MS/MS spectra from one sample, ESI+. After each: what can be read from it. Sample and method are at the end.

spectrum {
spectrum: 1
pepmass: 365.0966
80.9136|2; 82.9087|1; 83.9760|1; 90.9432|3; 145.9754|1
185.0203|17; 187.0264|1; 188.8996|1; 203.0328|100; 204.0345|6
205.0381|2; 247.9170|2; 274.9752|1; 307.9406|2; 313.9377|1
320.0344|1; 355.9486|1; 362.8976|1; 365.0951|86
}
Formula candidates: C14H18N2NaO8+ (score 0.25, explains 58%). Elutes at 0.2 min.

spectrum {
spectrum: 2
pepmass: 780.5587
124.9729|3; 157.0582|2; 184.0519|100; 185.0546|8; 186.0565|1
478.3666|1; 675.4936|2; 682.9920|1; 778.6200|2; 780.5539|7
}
C44H79NO8P+; most likely C44H78NO8P as [M+H]+. No structure assigned. Likely class: Glycerophospholipids. (p = 0.72). Elutes at 5.9 min.

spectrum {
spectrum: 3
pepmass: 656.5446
140.0176|3 = C2H6NO6+; 144.0760|6; 236.1317|27; 284.8763|3; 339.1829|3
428.3348|12 = C24H46NO5+; 429.3331|4; 435.2721|3; 446.3428|49 = C24H48NO6+; 447.3492|11
448.3508|3; 500.4831|6; 514.4941|3 = C35H64NO+; 637.6050|3; 656.5461|100 = precursor
}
C38H74NO7+; most likely C38H73NO7 as [M+H]+. No structure assigned. Likely class: Glycerolipids. (p = 0.89). Elutes at 6.0 min.

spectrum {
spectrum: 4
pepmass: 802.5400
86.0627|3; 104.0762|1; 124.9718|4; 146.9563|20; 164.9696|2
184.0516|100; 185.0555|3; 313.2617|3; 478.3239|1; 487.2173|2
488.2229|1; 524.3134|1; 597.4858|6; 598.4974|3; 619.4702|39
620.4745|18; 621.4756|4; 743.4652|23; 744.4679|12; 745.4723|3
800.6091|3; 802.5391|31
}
Neutral losses: C3H9N to 743.4652. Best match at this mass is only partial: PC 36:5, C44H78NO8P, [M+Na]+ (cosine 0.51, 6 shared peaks). Elutes at 6.5 min.

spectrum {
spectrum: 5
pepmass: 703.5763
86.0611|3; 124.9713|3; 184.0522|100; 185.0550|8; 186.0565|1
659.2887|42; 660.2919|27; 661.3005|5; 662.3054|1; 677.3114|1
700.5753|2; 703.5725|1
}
Best ion formula, uncertain: C39H80N2O6P+. (p = 0.62). Elutes at 7.0 min.

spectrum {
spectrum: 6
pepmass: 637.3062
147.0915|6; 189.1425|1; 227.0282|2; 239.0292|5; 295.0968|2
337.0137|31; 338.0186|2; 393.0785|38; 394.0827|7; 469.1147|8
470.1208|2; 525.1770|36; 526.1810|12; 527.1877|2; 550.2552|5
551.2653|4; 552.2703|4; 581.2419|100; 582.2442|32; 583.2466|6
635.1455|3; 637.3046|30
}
Neutral losses: C4H8 to 581.2419. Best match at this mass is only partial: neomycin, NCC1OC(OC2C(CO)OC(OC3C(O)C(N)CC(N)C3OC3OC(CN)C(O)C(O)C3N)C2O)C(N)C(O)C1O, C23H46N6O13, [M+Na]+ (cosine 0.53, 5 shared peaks). Elutes at 7.0 min.

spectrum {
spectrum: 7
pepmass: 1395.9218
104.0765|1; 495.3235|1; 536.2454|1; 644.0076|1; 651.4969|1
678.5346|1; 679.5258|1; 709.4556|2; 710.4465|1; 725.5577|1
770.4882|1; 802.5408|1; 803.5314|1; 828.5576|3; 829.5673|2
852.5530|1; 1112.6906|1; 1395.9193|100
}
Composition C74H132NaO22+; not identified further. This ion alone may not settle the call. Elutes at 7.1 min.

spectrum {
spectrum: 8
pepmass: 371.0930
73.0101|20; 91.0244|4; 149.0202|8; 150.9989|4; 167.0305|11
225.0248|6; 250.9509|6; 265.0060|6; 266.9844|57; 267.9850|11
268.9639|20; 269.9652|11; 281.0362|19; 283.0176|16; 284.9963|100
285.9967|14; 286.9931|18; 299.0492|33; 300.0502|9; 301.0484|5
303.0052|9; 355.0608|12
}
Formula candidates: C15H19N2O7S+ (score 0.09, explains 75%). Elutes at 7.2 min.

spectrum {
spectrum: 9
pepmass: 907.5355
221.0663|7 = C8H13O7+; 225.0251|8 = C6H9O9+; 239.0770|9 = C8H15O8+; 283.0052|100; 284.0076|7
285.0036|5; 299.0476|12; 300.0472|5; 341.2955|5; 355.0603|23
356.0614|6; 357.0567|6; 359.0184|9; 415.0277|5; 429.0814|20
430.0847|7; 431.0828|5; 625.5199|8; 626.5240|8; 647.5012|16
648.5042|7; 907.5356|32 = precursor
}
Probably PI 38:5, C47H81O13P, as [M+Na]+. This ion alone may not settle the call. (p = 0.72). Elutes at 8.2 min.

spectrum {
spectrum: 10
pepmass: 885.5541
95.0553|3; 119.0574|4; 131.0562|5; 159.0954|5; 171.0953|4
184.0520|27; 201.1438|6; 239.0772|4 = C8H15O8+; 267.2555|3; 299.0481|3
305.9697|8; 341.2952|48; 342.2975|9; 355.0573|5; 359.0217|5
395.3075|3; 625.5180|100; 626.5214|48; 627.5292|15; 628.5353|3
828.5625|4; 883.5610|3
}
C47H82O13P+; most likely C47H81O13P as [M+H]+. No structure assigned. (p = 0.77). Elutes at 8.3 min.

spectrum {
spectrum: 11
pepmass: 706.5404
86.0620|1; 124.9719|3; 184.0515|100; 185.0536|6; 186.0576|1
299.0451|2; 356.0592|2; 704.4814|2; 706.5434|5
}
Formula candidates: C38H77NO8P+ (score 0.43, explains 88%). Elutes at 8.5 min.

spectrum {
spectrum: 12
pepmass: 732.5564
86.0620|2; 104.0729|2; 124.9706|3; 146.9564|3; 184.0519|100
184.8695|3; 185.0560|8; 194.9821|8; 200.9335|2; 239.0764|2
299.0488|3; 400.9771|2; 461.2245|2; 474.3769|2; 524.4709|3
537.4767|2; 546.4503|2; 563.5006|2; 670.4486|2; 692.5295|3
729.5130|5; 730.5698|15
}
Best ion formula, uncertain: C40H79NO8P+. (p = 0.53). Elutes at 8.6 min.

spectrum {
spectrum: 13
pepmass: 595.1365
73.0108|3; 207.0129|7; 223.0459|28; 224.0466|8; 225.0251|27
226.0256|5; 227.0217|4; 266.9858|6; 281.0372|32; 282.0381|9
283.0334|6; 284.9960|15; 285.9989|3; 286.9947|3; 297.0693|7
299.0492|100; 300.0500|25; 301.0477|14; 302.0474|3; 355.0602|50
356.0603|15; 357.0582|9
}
Unknown. Elutes at 8.6 min.

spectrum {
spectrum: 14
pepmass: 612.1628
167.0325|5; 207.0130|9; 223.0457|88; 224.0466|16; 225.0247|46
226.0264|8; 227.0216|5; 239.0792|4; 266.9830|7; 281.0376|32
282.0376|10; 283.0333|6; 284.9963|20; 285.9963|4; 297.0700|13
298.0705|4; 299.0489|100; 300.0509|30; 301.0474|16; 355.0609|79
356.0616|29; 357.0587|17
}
Formula candidates: C26H30NO16+ (score 0.17, explains 100%). Elutes at 8.7 min.

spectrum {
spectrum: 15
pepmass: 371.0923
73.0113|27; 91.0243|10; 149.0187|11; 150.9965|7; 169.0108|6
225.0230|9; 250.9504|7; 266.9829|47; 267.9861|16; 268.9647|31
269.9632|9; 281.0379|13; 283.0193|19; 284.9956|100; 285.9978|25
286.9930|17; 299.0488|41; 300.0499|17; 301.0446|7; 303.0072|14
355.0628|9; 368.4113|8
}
Formula candidates: C15H19N2O7S+ (score 0.12, explains 62%). Elutes at 9.2 min.

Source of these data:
Organism or sample type: Cyanobacteria
Instrument: maXis
Run details: method: C18 reversed phase, ESI, maXis Q-TOF
Dataset: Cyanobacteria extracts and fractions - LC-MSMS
